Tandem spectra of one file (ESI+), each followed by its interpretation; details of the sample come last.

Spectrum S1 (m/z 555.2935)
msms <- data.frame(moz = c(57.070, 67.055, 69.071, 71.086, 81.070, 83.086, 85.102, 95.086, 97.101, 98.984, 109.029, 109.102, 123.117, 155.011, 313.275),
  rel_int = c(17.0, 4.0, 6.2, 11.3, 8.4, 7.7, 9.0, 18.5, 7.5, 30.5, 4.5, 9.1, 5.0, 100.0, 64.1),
  label = c("C4H9+", "C5H7+", "C5H9+", "C5H11+", "C6H9+", "C6H11+", "C6H13+", "C7H11+", "C7H13+", "H4O4P+", "C6H5O2+", "C8H13+", "C9H15+", "C3H8O5P+", "C19H37O3+"))
Assignment: Likely the lipid LPI 16:0 (C25H49O12P, [M+H-H2O]+). Estimated probability 0.81. RT 293 s.

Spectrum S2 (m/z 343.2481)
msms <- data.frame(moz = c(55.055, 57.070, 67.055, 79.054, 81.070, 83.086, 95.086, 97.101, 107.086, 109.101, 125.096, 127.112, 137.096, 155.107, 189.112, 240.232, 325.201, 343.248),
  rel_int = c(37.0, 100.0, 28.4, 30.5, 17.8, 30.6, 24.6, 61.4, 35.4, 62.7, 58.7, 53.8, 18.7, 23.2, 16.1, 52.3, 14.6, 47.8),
  label = c("C4H7+", "C4H9+", "C5H7+", "C6H7+", "C6H9+", "C6H11+", "C7H11+", "C7H13+", "C8H11+", "C8H13+", "C8H13O+", "C8H15O+", "C9H13O+", "C9H15O2+", "C9H17O4+", NA, NA, "precursor"))
Assignment: Tentative composition C19H35O5+. RT 293 s.

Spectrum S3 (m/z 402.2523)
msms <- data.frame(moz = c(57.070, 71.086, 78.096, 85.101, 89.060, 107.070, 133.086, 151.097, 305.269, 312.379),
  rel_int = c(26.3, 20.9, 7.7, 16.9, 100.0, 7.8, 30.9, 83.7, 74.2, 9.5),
  label = c("C4H9+", "C5H11+", NA, "C6H13+", "C4H9O2+", "C4H11O3+", "C6H13O3+", "C6H15O4+", "C17H37O4+ (H3NO3S lost)", NA))
Assignment: Tentative composition C17H40NO7S+. Estimated probability 0.81. RT 295 s.
Possible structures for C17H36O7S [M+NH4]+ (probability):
- 2-[2-(2-undecoxyethoxy)ethoxy]ethyl hydrogen sulfate, CCCCCCCCCCCOCCOCCOCCOS(=O)(=O)O 0.38
- none of these 0.62

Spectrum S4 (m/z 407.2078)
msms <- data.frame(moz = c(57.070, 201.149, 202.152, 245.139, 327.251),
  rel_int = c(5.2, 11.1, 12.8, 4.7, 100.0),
  label = c("C4H9+", "C11H21O3+", NA, NA, "C17H36NaO4+ (SO3 lost)"))
Assignment: Tentative composition C17H36NaO7S+. Another ion of the same compound would help confirm this. Estimated probability 0.79. RT 295 s.

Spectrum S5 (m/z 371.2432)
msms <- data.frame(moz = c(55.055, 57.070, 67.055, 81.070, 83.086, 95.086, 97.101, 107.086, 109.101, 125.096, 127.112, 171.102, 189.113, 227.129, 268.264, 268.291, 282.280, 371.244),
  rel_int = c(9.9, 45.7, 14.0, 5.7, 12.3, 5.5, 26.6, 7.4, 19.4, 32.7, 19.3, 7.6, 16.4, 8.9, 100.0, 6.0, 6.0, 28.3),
  label = c("C4H7+", "C4H9+", "C5H7+", "C6H9+", "C6H11+", "C7H11+", "C7H13+", "C8H11+", "C8H13+", "C8H13O+", "C8H15O+", "C9H15O3+", "C9H17O4+", "C12H19O4+", NA, NA, NA, "precursor"))
Assignment: Tentative composition C20H35O6+. Estimated probability 0.77. RT 295 s.

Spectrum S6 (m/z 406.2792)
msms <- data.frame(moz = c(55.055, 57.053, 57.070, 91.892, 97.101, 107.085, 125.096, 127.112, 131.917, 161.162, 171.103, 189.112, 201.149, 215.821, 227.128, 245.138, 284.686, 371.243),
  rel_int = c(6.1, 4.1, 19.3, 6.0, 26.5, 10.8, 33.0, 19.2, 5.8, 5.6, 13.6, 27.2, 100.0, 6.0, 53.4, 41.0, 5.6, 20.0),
  label = c("C4H7+", NA, "C4H9+", NA, "C7H13+", "C8H11+", "C8H13O+", "C8H15O+", NA, NA, "C9H15O3+", "C9H17O4+", "C11H21O3+", NA, NA, "C12H21O5+", NA, "C20H35O6+ (H2O + NH3 lost)"))
Assignment: Tentative composition C20H40NO7+. RT 296 s.

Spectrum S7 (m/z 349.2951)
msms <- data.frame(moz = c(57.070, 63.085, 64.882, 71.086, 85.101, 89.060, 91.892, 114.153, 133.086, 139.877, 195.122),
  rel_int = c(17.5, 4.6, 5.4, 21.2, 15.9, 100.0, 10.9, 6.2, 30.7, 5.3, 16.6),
  label = c("C4H9+", NA, NA, "C5H11+", "C6H13+", NA, NA, NA, NA, NA, "C8H19O5+"))
Assignment: Tentatively 2-[2-[2-(2-undecoxyethoxy)ethoxy]ethoxy]ethanol, CCCCCCCCCCCOCCOCCOCCOCCO or a related isomer (C19H40O5, [M+H]+). Class: Organooxygen compounds. Estimated probability 0.53. RT 298 s.
Possible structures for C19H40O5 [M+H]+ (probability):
- 2-[2-[2-(2-undecoxyethoxy)ethoxy]ethoxy]ethanol, CCCCCCCCCCCOCCOCCOCCOCCO 0.41
- none of these 0.59

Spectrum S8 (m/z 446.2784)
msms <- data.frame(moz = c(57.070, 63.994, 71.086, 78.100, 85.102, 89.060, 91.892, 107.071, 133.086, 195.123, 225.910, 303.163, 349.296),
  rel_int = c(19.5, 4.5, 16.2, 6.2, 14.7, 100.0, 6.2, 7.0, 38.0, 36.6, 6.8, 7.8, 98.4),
  label = c("C4H9+", NA, "C5H11+", NA, "C6H13+", "C4H9O2+", NA, "C4H11O3+", "C6H13O3+", "C8H19O5+", NA, NA, "C19H41O5+ (H3NO3S lost)"))
Assignment: Tentatively CCCCCCCCCCCOCCOCCOCCOCCOS(=O)(=O)O or a related isomer (C19H40O8S, [M+NH4]+). Class: Organic sulfuric acids and derivatives. Estimated probability 0.58. RT 298 s.
Possible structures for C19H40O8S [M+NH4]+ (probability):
- CCCCCCCCCCCOCCOCCOCCOCCOS(=O)(=O)O 0.58
- none of these 0.42

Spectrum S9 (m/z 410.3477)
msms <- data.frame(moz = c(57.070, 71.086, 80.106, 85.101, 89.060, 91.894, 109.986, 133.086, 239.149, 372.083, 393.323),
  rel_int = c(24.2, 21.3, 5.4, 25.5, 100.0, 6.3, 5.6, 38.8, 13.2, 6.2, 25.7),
  label = c("C4H9+", "C5H11+", NA, "C6H13+", NA, NA, NA, NA, "C10H23O6+", NA, NA))
Assignment: Tentatively 2-[2-[2-[2-(2-undecoxyethoxy)ethoxy]ethoxy]ethoxy]ethanol, CCCCCCCCCCCOCCOCCOCCOCCOCCO or a related isomer (C21H44O6, [M+NH4]+). Class: Organooxygen compounds. Estimated probability 0.57. RT 298 s.
Possible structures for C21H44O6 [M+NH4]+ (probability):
- 2-[2-[2-[2-(2-undecoxyethoxy)ethoxy]ethoxy]ethoxy]ethanol, CCCCCCCCCCCOCCOCCOCCOCCOCCO 0.57
- CC(C)CCCCCCCCOCCOCCOCCOCCOCCO 0.06
- CCCCCCCC(C)CCOCCOCCOCCOCCOCCO 0.05
- CCC(C)CCCCCCCOCCOCCOCCOCCOCCO 0.05
- none of these 0.27

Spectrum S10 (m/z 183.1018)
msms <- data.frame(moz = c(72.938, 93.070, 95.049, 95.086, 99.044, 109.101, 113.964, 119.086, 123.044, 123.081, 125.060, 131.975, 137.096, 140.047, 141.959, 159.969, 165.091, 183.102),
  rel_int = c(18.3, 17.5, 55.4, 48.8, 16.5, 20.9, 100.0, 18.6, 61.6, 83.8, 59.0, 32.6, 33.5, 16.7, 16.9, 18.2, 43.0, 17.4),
  label = c(NA, "C7H9+ (C3H6O3 lost)", "C6H7O+ (C4H8O2 lost)", "C7H11+ (C3H4O3 lost)", "C5H7O2+ (C5H8O lost)", "C8H13+ (C2H2O3 lost)", NA, "C9H11+ (CH2O2 + H2O lost)", "C7H7O2+ (C3H8O lost)", "C8H11O+ (C2H4O2 lost)", "C7H9O2+ (C3H6O lost)", NA, "C9H13O+ (CH2O2 lost)", "C7H8O3+•", NA, NA, "C10H13O2+ (H2O lost)", "precursor"))
Assignment: C10H15O3+; most likely C10H14O3 as [M+H]+. No structure assigned. Estimated probability 0.83. RT 300 s.

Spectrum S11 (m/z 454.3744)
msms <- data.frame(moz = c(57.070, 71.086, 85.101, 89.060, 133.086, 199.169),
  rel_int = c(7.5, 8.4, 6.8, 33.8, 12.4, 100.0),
  label = c("C4H9+", "C5H11+", "C6H13+", "C4H9O2+", "C6H13O3+", "C12H23O2+"))
Assignment: Tentatively CCCCCCCCCCCOCCOCCOCCOCCOCCOCCO or a related isomer (C23H48O7, [M+NH4]+). Class: Organooxygen compounds. Estimated probability 0.51. RT 301 s.
Possible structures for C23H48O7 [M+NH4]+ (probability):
- CCCCCCCCCCCOCCOCCOCCOCCOCCOCCO 0.36
- CCCCCCCCCOCCOCCOCCOCCOCCOCCOCC (in silico) 0.06
- none of these 0.58

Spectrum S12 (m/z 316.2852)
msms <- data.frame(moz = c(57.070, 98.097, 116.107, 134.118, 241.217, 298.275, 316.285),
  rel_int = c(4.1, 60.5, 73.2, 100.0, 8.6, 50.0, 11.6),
  label = c("C4H9+", "C6H12N+", "C6H14NO+", "C6H16NO2+", "C15H29O2+ (C3H9NO lost)", "C18H36NO2+ (H2O lost)", "precursor"))
Assignment: Likely N,N-bis(2-hydroxypropyl)dodecanamide, CCCCCCCCCCCC(=O)N(CC(C)O)CC(C)O or a close isomer (C18H37NO3, [M+H]+). Class: Fatty Acyls. Estimated probability 0.76. RT 305 s.
Possible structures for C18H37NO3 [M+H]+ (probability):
- N,N-bis(2-hydroxypropyl)dodecanamide, CCCCCCCCCCCC(=O)N(CC(C)O)CC(C)O 0.76
- none of these 0.24

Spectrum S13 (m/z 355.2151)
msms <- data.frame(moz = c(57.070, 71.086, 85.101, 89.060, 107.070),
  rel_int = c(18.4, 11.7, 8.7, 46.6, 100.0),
  label = c("C4H9+", "C5H11+", "C6H13+", "C4H9O2+", "C4H11O3+"))
Assignment: Likely 2-(2-dodecoxyethoxy)ethyl hydrogen sulfate, CCCCCCCCCCCCOCCOCCOS(=O)(=O)O or a close isomer (C16H34O6S, [M+H]+). Class: Organic sulfuric acids and derivatives. Estimated probability 0.72. RT 306 s.
Possible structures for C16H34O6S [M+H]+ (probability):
- 2-(2-dodecoxyethoxy)ethyl hydrogen sulfate, CCCCCCCCCCCCOCCOCCOS(=O)(=O)O 0.72
- none of these 0.28

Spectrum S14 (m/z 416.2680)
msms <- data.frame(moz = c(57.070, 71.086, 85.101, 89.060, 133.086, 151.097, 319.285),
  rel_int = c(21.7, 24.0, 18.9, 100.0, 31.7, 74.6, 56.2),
  label = c("C4H9+", "C5H11+", "C6H13+", "C4H9O2+", "C6H13O3+", "C6H15O4+", "C18H39O4+ (H3NO3S lost)"))
Assignment: Tentatively 2-[2-(2-dodecoxyethoxy)ethoxy]ethyl hydrogen sulfate, CCCCCCCCCCCCOCCOCCOCCOS(=O)(=O)O or a related isomer (C18H38O7S, [M+NH4]+). Class: Organic sulfuric acids and derivatives. Estimated probability 0.69. RT 308 s.
Possible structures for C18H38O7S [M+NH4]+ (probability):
- 2-[2-(2-dodecoxyethoxy)ethoxy]ethyl hydrogen sulfate, CCCCCCCCCCCCOCCOCCOCCOS(=O)(=O)O 0.69
- none of these 0.31

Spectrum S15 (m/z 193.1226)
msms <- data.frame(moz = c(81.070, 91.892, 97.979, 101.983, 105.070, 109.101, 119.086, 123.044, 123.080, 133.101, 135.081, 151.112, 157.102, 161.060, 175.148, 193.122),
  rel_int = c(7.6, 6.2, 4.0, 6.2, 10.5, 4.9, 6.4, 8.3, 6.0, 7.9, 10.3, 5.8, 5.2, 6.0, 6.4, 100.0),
  label = c("C6H9+", NA, NA, NA, "C8H9+ (C4H8O2 lost)", "C8H13+ (C4H4O2 lost)", "C9H11+ (C3H6O2 lost)", "C7H7O2+ (C5H10 lost)", "C8H11O+ (C4H6O lost)", "C10H13+ (C2H4O2 lost)", "C9H11O+ (C3H6O lost)", "C10H15O+ (C2H2O lost)", NA, NA, NA, "precursor"))
Assignment: C12H17O2+; most likely C12H16O2 as [M+H]+. No structure assigned. Estimated probability 0.85. RT 312 s.
Possible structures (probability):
- Jasmonic acid, CCC=CCC1C(=O)CCC1CC(=O)O as [M+H-H2O]+ 0.14
- CC(C)=CC12C(=O)CC1CCC2C=O as [M+H]+ 0.09
- 10,10-dimethyl-3-oxatricyclo[7.1.1.02,7]undec-2(7)-en-4-one, CC1(C)C2CC3=C(OC(=O)CC3)C1C2 as [M+H]+ 0.07
- none of these 0.70

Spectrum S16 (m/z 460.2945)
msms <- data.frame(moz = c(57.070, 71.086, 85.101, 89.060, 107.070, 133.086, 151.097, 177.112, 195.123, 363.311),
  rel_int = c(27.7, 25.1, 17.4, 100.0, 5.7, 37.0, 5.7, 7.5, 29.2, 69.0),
  label = c("C4H9+", "C5H11+", "C6H13+", "C4H9O2+", "C4H11O3+", "C6H13O3+", "C6H15O4+", "C8H17O4+", "C8H19O5+", "C20H43O5+ (H3NO3S lost)"))
Assignment: Tentatively CCCCCCCCCCCCOCCOCCOCCOCCOS(=O)(=O)O or a related isomer (C20H42O8S, [M+NH4]+). Class: Organic sulfuric acids and derivatives. Estimated probability 0.56. RT 313 s.
Possible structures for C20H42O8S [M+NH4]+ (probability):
- CCCCCCCCCCCCOCCOCCOCCOCCOS(=O)(=O)O 0.56
- none of these 0.44

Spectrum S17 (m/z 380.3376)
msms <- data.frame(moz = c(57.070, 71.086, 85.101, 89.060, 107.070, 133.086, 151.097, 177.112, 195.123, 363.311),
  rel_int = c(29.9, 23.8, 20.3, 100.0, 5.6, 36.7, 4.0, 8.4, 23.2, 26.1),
  label = c("C4H9+", "C5H11+", "C6H13+", NA, "C4H11O3+", NA, "C6H15O4+", NA, "C8H19O5+", "C20H43O5+ (NH3 lost)"))
Assignment: Likely 3,6,9,12-Tetraoxatetracosan-1-ol, CCCCCCCCCCCCOCCOCCOCCOCCO or a close isomer (C20H42O5, [M+NH4]+). Class: Organooxygen compounds. Estimated probability 0.80. RT 313 s.
Possible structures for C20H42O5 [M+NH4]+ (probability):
- 3,6,9,12-Tetraoxatetracosan-1-ol, CCCCCCCCCCCCOCCOCCOCCOCCO 0.80
- 2-[2-[2-[2-(5-methylundecoxy)ethoxy]ethoxy]ethoxy]ethanol, CCCCCCC(C)CCCCOCCOCCOCCOCCO 0.05
- none of these 0.15

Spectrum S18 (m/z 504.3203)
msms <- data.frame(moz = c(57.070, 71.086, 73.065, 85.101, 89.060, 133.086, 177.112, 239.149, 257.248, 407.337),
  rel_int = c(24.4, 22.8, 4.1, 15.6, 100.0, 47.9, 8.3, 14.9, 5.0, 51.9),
  label = c("C4H9+", "C5H11+", "C4H9O+", "C6H13+", "C4H9O2+", "C6H13O3+", "C8H17O4+", "C10H23O6+", "C16H33O2+", "C22H47O6+ (H3NO3S lost)"))
Assignment: Likely C12-alkyl-5-ethoxy-sulfate, CCCCCCCCCCCCOCCOCCOCCOCCOCCOS(=O)(=O)O or a close isomer (C22H46O9S, [M+NH4]+). Class: Organic sulfuric acids and derivatives. Estimated probability 0.73. RT 315 s.
Possible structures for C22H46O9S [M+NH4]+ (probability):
- C12-alkyl-5-ethoxy-sulfate, CCCCCCCCCCCCOCCOCCOCCOCCOCCOS(=O)(=O)O 0.73
- none of these 0.27

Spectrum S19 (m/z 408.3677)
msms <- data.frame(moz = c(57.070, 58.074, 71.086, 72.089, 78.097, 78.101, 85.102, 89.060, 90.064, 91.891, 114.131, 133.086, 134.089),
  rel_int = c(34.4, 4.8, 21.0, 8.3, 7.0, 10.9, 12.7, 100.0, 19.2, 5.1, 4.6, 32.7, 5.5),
  label = c("C4H9+", NA, "C5H11+", NA, NA, NA, "C6H13+", NA, NA, NA, NA, NA, NA))
Assignment: Tentatively 2-[2-[2-(2-tetradecoxyethoxy)ethoxy]ethoxy]ethanol, CCCCCCCCCCCCCCOCCOCCOCCOCCO or a related isomer (C22H46O5, [M+NH4]+). Class: Organooxygen compounds. Estimated probability 0.57. RT 315 s.
Possible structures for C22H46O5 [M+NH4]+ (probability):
- 2-[2-[2-(2-tetradecoxyethoxy)ethoxy]ethoxy]ethanol, CCCCCCCCCCCCCCOCCOCCOCCOCCO 0.57
- none of these 0.43

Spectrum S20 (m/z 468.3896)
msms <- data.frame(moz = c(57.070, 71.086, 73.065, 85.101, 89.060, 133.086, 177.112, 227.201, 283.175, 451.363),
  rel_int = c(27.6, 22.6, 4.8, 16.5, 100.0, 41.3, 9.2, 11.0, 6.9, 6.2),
  label = c("C4H9+", "C5H11+", "C4H9O+", "C6H13+", NA, NA, NA, "C14H27O2+", "C12H27O7+", "C24H51O7+ (NH3 lost)"))
Assignment: Tentatively Hexaethylene glycol monododecyl ether, CCCCCCCCCCCCOCCOCCOCCOCCOCCOCCO or a related isomer (C24H50O7, [M+NH4]+). Class: Organooxygen compounds. Estimated probability 0.57. RT 316 s.
Possible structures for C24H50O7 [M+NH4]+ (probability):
- Hexaethylene glycol monododecyl ether, CCCCCCCCCCCCOCCOCCOCCOCCOCCOCCO 0.57
- none of these 0.43

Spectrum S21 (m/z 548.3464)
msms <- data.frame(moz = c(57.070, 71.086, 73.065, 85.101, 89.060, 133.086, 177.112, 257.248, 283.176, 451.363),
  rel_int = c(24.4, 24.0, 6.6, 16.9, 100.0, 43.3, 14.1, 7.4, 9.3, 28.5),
  label = c("C4H9+", "C5H11+", "C4H9O+", "C6H13+", "C4H9O2+", "C6H13O3+", "C8H17O4+", "C16H33O2+", "C12H27O7+", "C24H51O7+ (H3NO3S lost)"))
Assignment: Tentatively CCCCCCCCCCCCOCCOCCOCCOCCOCCOCCOS(=O)(=O)O or a related isomer (C24H50O10S, [M+NH4]+). Class: Organic sulfuric acids and derivatives. Estimated probability 0.58. RT 317 s.
Possible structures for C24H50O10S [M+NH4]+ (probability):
- CCCCCCCCCCCCOCCOCCOCCOCCOCCOCCOS(=O)(=O)O 0.58
- none of these 0.42

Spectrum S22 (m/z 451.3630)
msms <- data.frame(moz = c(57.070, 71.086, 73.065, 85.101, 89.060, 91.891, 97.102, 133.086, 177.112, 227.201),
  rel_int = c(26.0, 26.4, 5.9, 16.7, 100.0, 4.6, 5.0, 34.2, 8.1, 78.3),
  label = c("C4H9+", "C5H11+", "C4H9O+", "C6H13+", NA, NA, "C7H13+", NA, NA, "C14H27O2+"))
Assignment: Tentatively Hexaethylene glycol monododecyl ether, CCCCCCCCCCCCOCCOCCOCCOCCOCCOCCO or a related isomer (C24H50O7, [M+H]+). Class: Organooxygen compounds. Estimated probability 0.53. RT 317 s.
Possible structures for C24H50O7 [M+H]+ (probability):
- Hexaethylene glycol monododecyl ether, CCCCCCCCCCCCOCCOCCOCCOCCOCCOCCO 0.53
- none of these 0.47

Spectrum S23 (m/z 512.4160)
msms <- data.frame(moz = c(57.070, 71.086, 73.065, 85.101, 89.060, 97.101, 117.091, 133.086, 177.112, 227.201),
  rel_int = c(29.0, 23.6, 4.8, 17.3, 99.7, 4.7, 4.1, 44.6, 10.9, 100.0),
  label = c("C4H9+", "C5H11+", "C4H9O+", "C6H13+", "C4H9O2+", "C7H13+", "C6H13O2+", "C6H13O3+", "C8H17O4+", "C14H27O2+"))
Assignment: Tentatively Dodecylheptaglycol, CCCCCCCCCCCCOCCOCCOCCOCCOCCOCCOCCO or a related isomer (C26H54O8, [M+NH4]+). Class: Organooxygen compounds. Estimated probability 0.51. RT 317 s.
Possible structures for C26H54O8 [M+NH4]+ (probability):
- Dodecylheptaglycol, CCCCCCCCCCCCOCCOCCOCCOCCOCCOCCOCCO 0.51
- none of these 0.49

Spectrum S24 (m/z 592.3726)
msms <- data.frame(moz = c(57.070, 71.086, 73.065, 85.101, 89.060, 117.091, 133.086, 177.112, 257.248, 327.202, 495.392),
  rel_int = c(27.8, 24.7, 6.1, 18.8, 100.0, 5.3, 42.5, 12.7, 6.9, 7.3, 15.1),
  label = c("C4H9+", "C5H11+", "C4H9O+", "C6H13+", "C4H9O2+", "C6H13O2+", "C6H13O3+", "C8H17O4+", "C16H33O2+", "C14H31O8+", NA))
Assignment: Tentatively CCCCCCCCCCCCOCCOCCOCCOCCOCCOCCOCCOS(=O)(=O)O or a related isomer (C26H54O11S, [M+NH4]+). Class: Organic sulfuric acids and derivatives. Estimated probability 0.63. RT 318 s.
Possible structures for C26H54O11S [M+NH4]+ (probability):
- CCCCCCCCCCCCOCCOCCOCCOCCOCCOCCOCCOS(=O)(=O)O 0.63
- none of these 0.37

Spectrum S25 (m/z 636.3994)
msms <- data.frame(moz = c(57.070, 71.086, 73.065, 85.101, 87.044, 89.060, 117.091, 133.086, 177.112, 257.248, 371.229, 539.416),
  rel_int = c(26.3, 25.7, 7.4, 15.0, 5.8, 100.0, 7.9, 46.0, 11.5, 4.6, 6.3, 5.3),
  label = c("C4H9+", "C5H11+", "C4H9O+", "C6H13+", "C4H7O2+", "C4H9O2+", "C6H13O2+", "C6H13O3+", "C8H17O4+", "C16H33O2+", "C16H35O9+", "C28H59O9+ (H3NO3S lost)"))
Assignment: C28H62NO12S+; most likely C28H58O12S as [M+NH4]+. No structure assigned. Class: Organic sulfuric acids and derivatives. Estimated probability 0.82. RT 319 s.
Possible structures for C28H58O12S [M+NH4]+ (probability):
- CCCCCCCCCCCCOCCOCCOCCOCCOCCOCCOCCOCCOS(=O)(=O)O 0.50
- none of these 0.50

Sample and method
Organism: Homo sapiens
Instrument: Q Exactive
Material: skin swab
Dataset: Pharm vs Control Skin study
Tags: Skin, Metabolomics, Drugs
Repository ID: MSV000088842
